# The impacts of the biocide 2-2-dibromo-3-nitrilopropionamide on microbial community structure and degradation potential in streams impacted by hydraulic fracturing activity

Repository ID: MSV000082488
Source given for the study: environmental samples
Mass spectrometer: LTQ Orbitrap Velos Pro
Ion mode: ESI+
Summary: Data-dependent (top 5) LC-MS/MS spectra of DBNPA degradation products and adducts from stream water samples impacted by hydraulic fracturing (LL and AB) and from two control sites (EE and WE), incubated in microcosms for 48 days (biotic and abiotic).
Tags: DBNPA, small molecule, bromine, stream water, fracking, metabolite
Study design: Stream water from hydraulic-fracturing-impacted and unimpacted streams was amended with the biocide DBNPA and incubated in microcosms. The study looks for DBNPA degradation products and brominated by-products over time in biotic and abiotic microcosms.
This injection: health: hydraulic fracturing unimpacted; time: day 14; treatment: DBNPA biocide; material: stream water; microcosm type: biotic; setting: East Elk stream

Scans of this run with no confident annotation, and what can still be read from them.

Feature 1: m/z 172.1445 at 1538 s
- 62.028 [59]
- 73.935 [76]
- 87.092 [100] <C4H11N2+ (C4H7NO lost)>
- 103.903 [65]
- 113.107 [414] <C6H13N2+ (C2H5NO lost)>
- 114.091 [999] <C6H12NO+ (C2H6N2 lost)>
- 119.995 [92]
- 120.024 [242]
- 145.027 [168]
- 153.825 [71]
- 154.134 [503] <C8H16N3+ (H2O lost)>
- 155.118 [327] <C8H15N2O+ (NH3 lost)>
- 156.118 [65]
- 165.798 [64]
Identity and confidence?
Likely formula C8H17N3O ([M+H]+, ion C8H18N3O+). Estimated probability 0.87.

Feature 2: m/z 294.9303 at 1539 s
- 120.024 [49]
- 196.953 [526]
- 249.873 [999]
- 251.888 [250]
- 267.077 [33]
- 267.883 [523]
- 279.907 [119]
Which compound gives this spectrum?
Likely inorganic or metal-containing ion. Estimated probability 0.80.

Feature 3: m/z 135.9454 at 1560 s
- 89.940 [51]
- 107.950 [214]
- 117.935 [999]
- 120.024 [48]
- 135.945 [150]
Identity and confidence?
Likely inorganic or metal-containing ion. Estimated probability 0.80.

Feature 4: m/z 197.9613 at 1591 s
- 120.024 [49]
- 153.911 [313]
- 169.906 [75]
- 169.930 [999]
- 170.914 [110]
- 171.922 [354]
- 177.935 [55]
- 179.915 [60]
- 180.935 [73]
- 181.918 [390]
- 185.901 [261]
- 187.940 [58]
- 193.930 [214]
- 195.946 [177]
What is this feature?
Likely inorganic or metal-containing ion. Estimated probability 0.80.

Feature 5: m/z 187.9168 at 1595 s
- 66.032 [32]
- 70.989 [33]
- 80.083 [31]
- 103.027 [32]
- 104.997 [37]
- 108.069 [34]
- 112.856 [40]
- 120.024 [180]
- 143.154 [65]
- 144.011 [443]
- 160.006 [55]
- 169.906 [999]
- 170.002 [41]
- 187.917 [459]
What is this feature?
Precursor loses H2O to 169.906.

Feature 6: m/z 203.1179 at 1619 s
- 103.095 [105]
- 109.047 [93]
- 111.959 [47]
- 114.057 [46]
- 115.064 [55]
- 117.839 [45]
- 120.024 [265]
- 147.068 [166] <C9H9NO+•>
- 158.985 [99]
- 159.059 [58]
- 162.091 [999] <C10H12NO+ (C2H3N lost)>
- 173.072 [50] <C10H9N2O+ (C2H6 lost)>
- 185.949 [157]
- 203.118 [315] <C12H15N2O+ (precursor)>
What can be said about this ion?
Tentative composition C12H15N2O+. Estimated probability 0.69.

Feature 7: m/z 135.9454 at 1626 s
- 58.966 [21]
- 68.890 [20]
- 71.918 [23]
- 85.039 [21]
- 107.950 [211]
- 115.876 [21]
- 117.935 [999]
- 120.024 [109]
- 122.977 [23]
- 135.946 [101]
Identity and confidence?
Likely inorganic or metal-containing ion. Estimated probability 0.80.

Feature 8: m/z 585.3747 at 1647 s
- 202.108 [223] <C9H16NO4+>
- 284.186 [353] <C15H26NO4+>
- 302.196 [217] <C15H28NO5+>
- 345.239 [26]
- 385.270 [370] <C20H37N2O5+>
- 402.212 [371] <C19H32NO8+>
- 467.348 [605] <C26H47N2O5+>
- 485.359 [999] <C26H49N2O6+>
- 524.322 [53] <C28H46NO8+ (C2H7NO lost)>
What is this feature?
Tentative composition C30H53N2O9+. Estimated probability 0.55.

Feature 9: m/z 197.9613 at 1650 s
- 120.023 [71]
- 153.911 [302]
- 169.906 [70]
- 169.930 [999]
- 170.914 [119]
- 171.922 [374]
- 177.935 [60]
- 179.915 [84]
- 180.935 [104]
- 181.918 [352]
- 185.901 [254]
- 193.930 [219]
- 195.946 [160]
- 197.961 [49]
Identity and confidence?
Likely inorganic or metal-containing ion. Estimated probability 0.80.

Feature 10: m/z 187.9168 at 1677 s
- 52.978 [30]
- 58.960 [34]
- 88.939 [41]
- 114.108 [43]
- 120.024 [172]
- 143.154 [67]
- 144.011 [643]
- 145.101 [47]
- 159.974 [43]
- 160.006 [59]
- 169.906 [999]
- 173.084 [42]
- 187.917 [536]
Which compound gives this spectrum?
Precursor loses H2O to 169.906.

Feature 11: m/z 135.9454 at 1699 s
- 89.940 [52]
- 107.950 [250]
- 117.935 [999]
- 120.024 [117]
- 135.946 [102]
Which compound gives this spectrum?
Likely inorganic or metal-containing ion. Estimated probability 0.80.

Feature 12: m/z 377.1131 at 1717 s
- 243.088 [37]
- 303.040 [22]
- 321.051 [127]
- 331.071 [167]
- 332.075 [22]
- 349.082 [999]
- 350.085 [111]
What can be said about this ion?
Ranked ion formulas (unconfirmed): C21H17N2O5+ (score 0.43, explains 71%). Precursor loses C2H4 to 349.082, C2H6O to 331.071, C4H8 to 321.051.

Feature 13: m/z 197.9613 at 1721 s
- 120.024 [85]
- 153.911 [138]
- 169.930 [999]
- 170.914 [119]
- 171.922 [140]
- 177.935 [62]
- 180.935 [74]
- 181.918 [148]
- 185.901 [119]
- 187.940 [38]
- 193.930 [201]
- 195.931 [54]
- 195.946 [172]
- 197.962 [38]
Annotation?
Likely inorganic or metal-containing ion. Estimated probability 0.80.

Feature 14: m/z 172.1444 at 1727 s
- 85.076 [68] <C4H9N2+ (C4H9NO lost)>
- 109.958 [59]
- 113.107 [272] <C6H13N2+ (C2H5NO lost)>
- 113.133 [60]
- 114.091 [999] <C6H12NO+ (C2H6N2 lost)>
- 120.024 [356]
- 136.006 [82]
- 145.027 [90]
- 148.888 [60]
- 154.061 [91]
- 154.134 [470] <C8H16N3+ (H2O lost)>
- 155.118 [383] <C8H15N2O+ (NH3 lost)>
- 161.061 [72]
- 165.148 [65]
What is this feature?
Tentative composition C8H18N3O+. This spectrum alone may not be enough to confirm it. Estimated probability 0.79.

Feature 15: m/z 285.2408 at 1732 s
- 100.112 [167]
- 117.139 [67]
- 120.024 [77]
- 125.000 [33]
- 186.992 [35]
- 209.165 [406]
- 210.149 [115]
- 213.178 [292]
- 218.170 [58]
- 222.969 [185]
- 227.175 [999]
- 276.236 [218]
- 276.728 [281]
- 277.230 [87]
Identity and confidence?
No annotation.

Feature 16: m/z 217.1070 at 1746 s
- 111.044 [54] <C6H7O2+>
- 111.080 [48] <C7H11O+>
- 120.024 [64]
- 155.070 [999] <C8H11O3+ (C2H6O2 lost)>
- 173.081 [393] <C8H13O4+ (C2H4O lost)>
- 174.053 [23]
- 199.096 [429] <C10H15O4+ (H2O lost)>
Annotation?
Tentative composition C10H17O5+. This spectrum alone may not be enough to confirm it. Estimated probability 0.80.
Chance of each structure: 0.10 bis(2-hydroxyethyl) hexanedioate, O=C(CCCCC(=O)OCCO)OCCO as [M+H-H2O]+; 0.10 Lactone G (AA-DEG), O=C1CCCCC(=O)OCCOCCO1 as [M+H]+; 0.07 6-[2-(2-hydroxyethoxy)ethoxy]-6-oxohexanoic acid, O=C(O)CCCCC(=O)OCCOCCO as [M+H-H2O]+; 0.73 other

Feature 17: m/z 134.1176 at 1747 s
- 55.032 [49]
- 60.895 [48]
- 65.971 [62]
- 67.885 [56]
- 69.953 [56]
- 72.081 [257] <C4H10N+ (C2H6O2 lost)>
- 91.063 [49]
- 96.042 [58]
- 114.870 [65]
- 116.107 [999] <C6H14NO+ (H2O lost)>
- 120.024 [455]
- 128.902 [57]
Which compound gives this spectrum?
Tentative composition C6H16NO2+. This spectrum alone may not be enough to confirm it. Estimated probability 0.84.

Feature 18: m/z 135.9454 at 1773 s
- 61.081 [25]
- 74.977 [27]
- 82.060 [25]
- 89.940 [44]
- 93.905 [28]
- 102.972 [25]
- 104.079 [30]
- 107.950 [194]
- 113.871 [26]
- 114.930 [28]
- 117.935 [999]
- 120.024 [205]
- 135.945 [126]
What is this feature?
Likely inorganic or metal-containing ion. Estimated probability 0.80.

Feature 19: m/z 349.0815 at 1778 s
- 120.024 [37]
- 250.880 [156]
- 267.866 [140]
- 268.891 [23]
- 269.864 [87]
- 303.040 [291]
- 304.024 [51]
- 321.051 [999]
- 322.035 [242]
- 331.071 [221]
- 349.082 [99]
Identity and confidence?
Ranked ion formulas (unconfirmed): C19H13N2O5+ (score 0.62, explains 52%); C17H15F2N2O2S+ (score 0.15, explains 57%). The first would be C19H12N2O5 as [M+H]+. Under C19H13N2O5+: assigned ions: 331.071 C19H11N2O4+, 321.051 C17H9N2O5+. Precursor loses H2O to 331.071, C2H4 to 321.051, C2H6O to 303.040.

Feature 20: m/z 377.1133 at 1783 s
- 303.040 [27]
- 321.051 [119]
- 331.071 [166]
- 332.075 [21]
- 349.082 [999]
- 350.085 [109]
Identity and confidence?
Ranked ion formulas (unconfirmed): C21H17N2O5+ (score 0.48, explains 74%). Precursor loses C2H4 to 349.082, C2H6O to 331.071, C4H8 to 321.051.

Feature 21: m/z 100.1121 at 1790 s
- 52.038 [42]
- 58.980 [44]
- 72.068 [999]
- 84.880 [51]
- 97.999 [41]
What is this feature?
The ion is C6H14N+. Some main peaks are unassigned, so the spectrum may be mixed.

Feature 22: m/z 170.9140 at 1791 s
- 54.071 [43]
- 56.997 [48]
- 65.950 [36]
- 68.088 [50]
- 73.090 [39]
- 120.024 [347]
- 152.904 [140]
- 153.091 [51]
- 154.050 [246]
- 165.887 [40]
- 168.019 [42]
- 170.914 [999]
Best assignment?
Precursor loses H2O to 152.904.

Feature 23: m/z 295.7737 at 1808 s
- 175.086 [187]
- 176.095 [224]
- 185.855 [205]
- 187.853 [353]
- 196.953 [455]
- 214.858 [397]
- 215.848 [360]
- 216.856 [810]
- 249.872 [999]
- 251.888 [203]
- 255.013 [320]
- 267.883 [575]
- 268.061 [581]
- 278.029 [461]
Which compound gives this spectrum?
Likely inorganic or metal-containing ion. Estimated probability 0.80.

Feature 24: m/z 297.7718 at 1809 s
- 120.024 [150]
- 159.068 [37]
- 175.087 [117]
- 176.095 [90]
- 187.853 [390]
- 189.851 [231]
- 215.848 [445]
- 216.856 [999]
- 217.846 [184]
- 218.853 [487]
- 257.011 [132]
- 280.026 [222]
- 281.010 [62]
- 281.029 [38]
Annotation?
Likely inorganic or metal-containing ion. Estimated probability 0.80.

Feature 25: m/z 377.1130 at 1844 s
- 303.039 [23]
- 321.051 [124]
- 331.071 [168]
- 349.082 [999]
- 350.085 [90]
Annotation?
Ranked ion formulas (unconfirmed): C21H17N2O5+ (score 0.39, explains 71%). Precursor loses C2H4 to 349.082, C2H6O to 331.071, C4H8 to 321.051.

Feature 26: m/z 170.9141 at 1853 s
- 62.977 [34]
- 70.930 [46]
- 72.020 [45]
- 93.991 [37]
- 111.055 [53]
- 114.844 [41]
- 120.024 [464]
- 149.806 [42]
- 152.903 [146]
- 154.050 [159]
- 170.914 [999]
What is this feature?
Precursor loses H2O to 152.903.

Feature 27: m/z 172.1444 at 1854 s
- 66.917 [51]
- 79.005 [52]
- 83.983 [51]
- 87.092 [63] <C4H11N2+ (C4H7NO lost)>
- 113.107 [292] <C6H13N2+ (C2H5NO lost)>
- 114.091 [999] <C6H12NO+ (C2H6N2 lost)>
- 116.048 [50]
- 120.024 [501]
- 136.006 [81]
- 145.027 [64]
- 154.061 [129]
- 154.134 [470] <C8H16N3+ (H2O lost)>
- 155.045 [68]
- 155.118 [251] <C8H15N2O+ (NH3 lost)>
Identity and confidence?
Tentative composition C8H18N3O+. This spectrum alone may not be enough to confirm it. Estimated probability 0.79.

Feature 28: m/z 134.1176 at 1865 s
- 64.037 [35]
- 65.044 [43]
- 66.096 [40]
- 70.921 [48]
- 72.081 [354] <C4H10N+ (C2H6O2 lost)>
- 73.052 [36]
- 75.033 [40]
- 90.879 [41]
- 97.092 [40]
- 98.097 [41] <C6H12N+ (2 H2O lost)>
- 115.939 [58]
- 116.107 [999] <C6H14NO+ (H2O lost)>
- 120.024 [321]
- 125.087 [40]
Which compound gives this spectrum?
Tentative composition C6H16NO2+. This spectrum alone may not be enough to confirm it. Estimated probability 0.84.

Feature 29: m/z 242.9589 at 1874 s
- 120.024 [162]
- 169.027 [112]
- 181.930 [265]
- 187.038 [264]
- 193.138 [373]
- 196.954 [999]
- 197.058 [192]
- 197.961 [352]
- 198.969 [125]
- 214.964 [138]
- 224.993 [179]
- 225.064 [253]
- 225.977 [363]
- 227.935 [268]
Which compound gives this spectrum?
Reads as iron adduct ion (FeC7H7O6+). Estimated probability 0.52.
